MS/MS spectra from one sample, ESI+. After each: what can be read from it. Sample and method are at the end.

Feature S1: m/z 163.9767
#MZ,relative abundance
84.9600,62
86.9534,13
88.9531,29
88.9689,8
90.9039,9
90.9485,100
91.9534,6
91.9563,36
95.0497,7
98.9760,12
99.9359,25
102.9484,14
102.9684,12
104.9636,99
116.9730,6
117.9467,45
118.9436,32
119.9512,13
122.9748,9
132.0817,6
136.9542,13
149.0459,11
Reads as inorganic or metal-containing ion. Observed at 8.3 min.

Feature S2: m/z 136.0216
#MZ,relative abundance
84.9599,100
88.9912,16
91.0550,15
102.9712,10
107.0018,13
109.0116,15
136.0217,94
Ion formula probably C7H6NS+. The call may need more than this one scan. Much of the strong signal is not assigned to this ion. Observed at 8.5 min.

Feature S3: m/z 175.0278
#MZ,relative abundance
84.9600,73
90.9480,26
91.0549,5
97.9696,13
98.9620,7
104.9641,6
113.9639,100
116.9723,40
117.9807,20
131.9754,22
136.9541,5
Reads as inorganic or metal-containing ion. Observed at 8.6 min.

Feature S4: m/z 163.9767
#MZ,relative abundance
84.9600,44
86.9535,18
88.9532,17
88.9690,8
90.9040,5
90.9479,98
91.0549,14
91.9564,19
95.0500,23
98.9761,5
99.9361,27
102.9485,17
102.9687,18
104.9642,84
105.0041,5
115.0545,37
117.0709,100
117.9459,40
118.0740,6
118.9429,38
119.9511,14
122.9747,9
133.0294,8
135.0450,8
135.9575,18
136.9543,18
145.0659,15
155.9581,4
Reads as inorganic or metal-containing ion. Observed at 8.6 min.

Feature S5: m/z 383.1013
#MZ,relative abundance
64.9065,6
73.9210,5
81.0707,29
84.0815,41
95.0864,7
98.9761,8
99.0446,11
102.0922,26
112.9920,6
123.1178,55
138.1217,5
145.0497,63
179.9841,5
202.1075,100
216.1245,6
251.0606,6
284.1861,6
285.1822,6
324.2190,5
Probably not a sample metabolite as such: calcium adduct ion, CaC16H23O8+. A better scan would help confirm this. Observed at 8.3 min.

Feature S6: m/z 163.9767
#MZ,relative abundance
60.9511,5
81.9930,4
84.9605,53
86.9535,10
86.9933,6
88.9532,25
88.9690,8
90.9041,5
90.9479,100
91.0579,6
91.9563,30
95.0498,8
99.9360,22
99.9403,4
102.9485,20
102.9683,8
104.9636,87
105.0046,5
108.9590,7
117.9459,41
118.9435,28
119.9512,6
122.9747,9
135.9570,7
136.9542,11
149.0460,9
Reads as inorganic or metal-containing ion. Observed at 8.4 min.

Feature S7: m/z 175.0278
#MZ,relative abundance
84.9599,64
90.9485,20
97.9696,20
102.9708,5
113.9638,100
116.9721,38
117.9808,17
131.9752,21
Reads as inorganic or metal-containing ion. Observed at 8.5 min.

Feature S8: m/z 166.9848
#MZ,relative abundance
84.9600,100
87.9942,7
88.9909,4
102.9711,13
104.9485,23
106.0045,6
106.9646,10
Reads as inorganic or metal-containing ion. Observed at 8.6 min.

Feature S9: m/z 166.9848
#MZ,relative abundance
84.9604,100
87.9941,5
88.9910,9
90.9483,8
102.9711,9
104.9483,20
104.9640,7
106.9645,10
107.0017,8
Reads as inorganic or metal-containing ion. Observed at 8.5 min.

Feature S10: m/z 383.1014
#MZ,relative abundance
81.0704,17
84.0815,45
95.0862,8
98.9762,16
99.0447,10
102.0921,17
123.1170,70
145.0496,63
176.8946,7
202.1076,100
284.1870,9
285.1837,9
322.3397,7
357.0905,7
Low-mass fragments fit 145.0496 C6H9O4+, 123.1170 C9H15+, 99.0447 C5H7O2+, 95.0862 C7H11+, 81.0704 C6H9+. No formula scored well. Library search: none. Observed at 8.4 min.

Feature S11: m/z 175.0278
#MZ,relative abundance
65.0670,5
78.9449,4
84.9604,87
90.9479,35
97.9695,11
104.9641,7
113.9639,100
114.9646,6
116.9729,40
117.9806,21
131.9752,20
Reads as inorganic or metal-containing ion. Observed at 8.3 min.

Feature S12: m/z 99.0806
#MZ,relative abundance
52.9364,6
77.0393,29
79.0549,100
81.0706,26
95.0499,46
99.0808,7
Likely formula C6H10O ([M+H]+, ion C6H11O+). Observed at 8.6 min.

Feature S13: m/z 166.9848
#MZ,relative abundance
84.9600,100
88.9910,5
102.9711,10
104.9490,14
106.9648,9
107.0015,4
Reads as inorganic or metal-containing ion. Observed at 8.4 min.

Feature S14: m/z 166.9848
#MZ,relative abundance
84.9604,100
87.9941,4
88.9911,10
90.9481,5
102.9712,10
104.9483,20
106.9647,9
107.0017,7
Reads as inorganic or metal-containing ion. Observed at 8.6 min.

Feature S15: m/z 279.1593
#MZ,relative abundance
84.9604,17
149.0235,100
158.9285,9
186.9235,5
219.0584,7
Likely formula C16H22O4 ([M+H]+, ion C16H23O4+). Likely class: Benzene and substituted derivatives. Observed at 8.5 min.
Structure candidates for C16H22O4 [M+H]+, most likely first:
- Dibutyl phthalate, CCCCOC(=O)c1ccccc1C(=O)OCCCC (0.30)
- Diisobutyl phthalate, CC(C)COC(=O)c1ccccc1C(=O)OCC(C)C (0.08)
- none of these (0.62)
Assigned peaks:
- m/z 149.0235 C8H5O3+

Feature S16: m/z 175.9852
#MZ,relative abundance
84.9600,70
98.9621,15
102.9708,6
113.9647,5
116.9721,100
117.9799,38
Reads as inorganic or metal-containing ion. Observed at 8.4 min.

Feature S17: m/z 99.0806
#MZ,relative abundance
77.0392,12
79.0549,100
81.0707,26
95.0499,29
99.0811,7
Likely formula C6H10O ([M+H]+, ion C6H11O+). Observed at 8.5 min.

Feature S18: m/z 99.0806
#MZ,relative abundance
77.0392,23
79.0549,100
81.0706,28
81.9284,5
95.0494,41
Likely formula C6H10O ([M+H]+, ion C6H11O+). Observed at 8.4 min.

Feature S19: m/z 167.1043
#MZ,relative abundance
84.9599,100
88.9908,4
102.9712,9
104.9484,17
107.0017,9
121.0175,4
Reads as inorganic or metal-containing ion. A better scan would help confirm this. Observed at 8.3 min.

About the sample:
MS platform: Thermo Fusion
Run type: standard
Material: metabolite standards
Data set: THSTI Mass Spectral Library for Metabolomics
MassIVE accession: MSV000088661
